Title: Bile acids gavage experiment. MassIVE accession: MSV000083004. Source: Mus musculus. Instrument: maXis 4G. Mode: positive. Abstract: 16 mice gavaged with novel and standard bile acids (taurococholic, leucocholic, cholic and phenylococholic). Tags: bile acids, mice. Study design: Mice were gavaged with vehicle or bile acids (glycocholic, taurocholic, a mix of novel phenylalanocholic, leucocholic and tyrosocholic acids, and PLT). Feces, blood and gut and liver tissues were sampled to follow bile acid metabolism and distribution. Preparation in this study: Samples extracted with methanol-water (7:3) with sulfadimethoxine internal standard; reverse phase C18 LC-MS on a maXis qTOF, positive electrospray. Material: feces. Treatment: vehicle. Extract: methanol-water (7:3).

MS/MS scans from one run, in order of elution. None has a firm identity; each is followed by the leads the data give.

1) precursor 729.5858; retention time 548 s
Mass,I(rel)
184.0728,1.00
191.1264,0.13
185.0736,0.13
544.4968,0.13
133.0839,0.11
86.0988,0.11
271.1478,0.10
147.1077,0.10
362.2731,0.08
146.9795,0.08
Probably SM 36:2;O2, C41H81N2O6P, as [M+H]+.
Peak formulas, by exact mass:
- m/z 184.0728 C5H15NO4P+
- m/z 271.1478 C21H19+

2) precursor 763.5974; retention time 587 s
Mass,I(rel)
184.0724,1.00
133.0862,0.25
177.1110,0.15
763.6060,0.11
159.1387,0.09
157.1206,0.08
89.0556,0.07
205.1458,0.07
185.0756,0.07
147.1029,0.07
Fragments with one fitting formula: 133.0862 C6H13O3+. Formula: undetermined. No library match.

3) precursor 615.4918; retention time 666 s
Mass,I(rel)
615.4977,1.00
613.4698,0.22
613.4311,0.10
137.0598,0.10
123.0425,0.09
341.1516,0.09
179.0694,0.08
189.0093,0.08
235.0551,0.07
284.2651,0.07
Fragments with one fitting formula: 137.0598 C8H9O2+. Formula: undetermined. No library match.
